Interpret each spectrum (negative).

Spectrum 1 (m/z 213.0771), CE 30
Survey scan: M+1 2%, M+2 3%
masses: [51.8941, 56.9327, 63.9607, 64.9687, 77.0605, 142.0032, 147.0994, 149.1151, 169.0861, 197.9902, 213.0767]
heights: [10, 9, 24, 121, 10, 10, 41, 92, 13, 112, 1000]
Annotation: Losses from the precursor: CO2 to 169.0861. By mass alone: 77.0605 C3H9O2-. No formula scored well. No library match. Elutes at 3.0 min.

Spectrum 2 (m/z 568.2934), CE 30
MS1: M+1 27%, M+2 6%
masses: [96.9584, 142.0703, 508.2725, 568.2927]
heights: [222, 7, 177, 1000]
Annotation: Losses from the precursor: C2H4O2 to 508.2725. Formula candidates: C29H46NO8S- 0.34. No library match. Elutes at 3.0 min.

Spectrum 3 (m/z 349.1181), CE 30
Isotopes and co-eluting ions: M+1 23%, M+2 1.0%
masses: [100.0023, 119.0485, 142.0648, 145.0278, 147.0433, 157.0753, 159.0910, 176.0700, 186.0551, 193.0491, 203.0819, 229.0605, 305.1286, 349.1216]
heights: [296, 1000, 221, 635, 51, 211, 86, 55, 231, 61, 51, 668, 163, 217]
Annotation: Likely O=C(C=Cc1ccc(O)cc1)NC(Cc1c[nH]c2ccccc12)C(=O)O (C20H18N2O4, [M-H]-). Class: Carboxylic acids and derivatives. Confidence 0.75. Elutes at 3.0 min.
Peak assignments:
305.1286: C19H17N2O2- (loss of CO2)
229.0605: C12H9N2O3- (*C(=O)NC(Cc1c[nH]c2ccccc12)C(=O)O)
203.0819: C11H11N2O2- (*NC(Cc1c[nH]c2ccccc12)C(=O)O)
193.0491: C10H9O4- (loss of C10H8N2)
186.0551: C11H8NO2- (*C(Cc1c[nH]c2ccccc12)C(=O)O)
176.0700: C10H10NO2- (loss of C10H7NO2)
159.0910: C10H11N2- (loss of C10H6O4)
157.0753: C10H9N2- (loss of C10H8O4)
147.0433: C9H7O2- (*C(=O)C=Cc1ccc(O)cc1)
145.0278: C9H5O2- (*C(=O)C=Cc1ccc(O)cc1)
142.0648: C10H8N-
119.0485: C8H7O- (*C=Cc1ccc(O)cc1)
100.0023: C3H2NO3-
Chance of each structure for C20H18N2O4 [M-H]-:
O=C(C=Cc1ccc(O)cc1)NC(Cc1c[nH]c2ccccc12)C(=O)O: 75%
not listed: 25%

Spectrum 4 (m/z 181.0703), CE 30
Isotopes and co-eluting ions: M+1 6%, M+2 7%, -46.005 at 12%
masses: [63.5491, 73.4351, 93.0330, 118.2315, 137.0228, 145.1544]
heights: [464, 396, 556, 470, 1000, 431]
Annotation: Best ion formula, uncertain: C6H13O6-. Some main peaks are unassigned, so the spectrum may be mixed. Elutes at 3.4 min.

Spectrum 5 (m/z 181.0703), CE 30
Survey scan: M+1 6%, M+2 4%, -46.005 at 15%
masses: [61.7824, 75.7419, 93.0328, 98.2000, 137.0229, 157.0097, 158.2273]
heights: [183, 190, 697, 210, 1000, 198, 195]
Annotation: Best ion formula, uncertain: C6H13O6-. Some main peaks are unassigned, so the spectrum may be mixed. Elutes at 3.5 min.

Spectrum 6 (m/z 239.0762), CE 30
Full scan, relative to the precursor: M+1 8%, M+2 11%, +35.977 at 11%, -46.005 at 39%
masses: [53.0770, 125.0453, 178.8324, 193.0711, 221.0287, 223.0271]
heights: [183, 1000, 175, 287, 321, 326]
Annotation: The ion is C8H15O8-. This scan alone may not settle the call. Confidence 0.98. Elutes at 3.5 min.
Peak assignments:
193.0711: C7H13O6- (loss of CH2O2)
125.0453: C3H9O5- (loss of C5H6O3)

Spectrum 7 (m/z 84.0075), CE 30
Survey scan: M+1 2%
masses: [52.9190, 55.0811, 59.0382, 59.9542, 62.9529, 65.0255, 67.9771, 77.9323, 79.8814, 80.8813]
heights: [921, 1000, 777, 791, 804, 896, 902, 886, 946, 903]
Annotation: Reads as inorganic or metal-containing ion. Confidence 0.65. Elutes at 3.5 min.

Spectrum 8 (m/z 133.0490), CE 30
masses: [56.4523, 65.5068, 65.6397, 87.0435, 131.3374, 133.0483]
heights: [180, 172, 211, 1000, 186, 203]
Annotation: Best ion formula, uncertain: C5H9O4-. This scan alone may not settle the call. Confidence 0.87. The spectrum may be mixed. Elutes at 3.7 min.
Peak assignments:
133.0483: C5H9O4- precursor
87.0435: C4H7O2- (loss of CH2O2)

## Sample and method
MS platform: Thermo Q Exactive Plus Orbitrap
Run type: pooled QC
Method: HILIC, negative mode
Run details: material: Jejunum
Study: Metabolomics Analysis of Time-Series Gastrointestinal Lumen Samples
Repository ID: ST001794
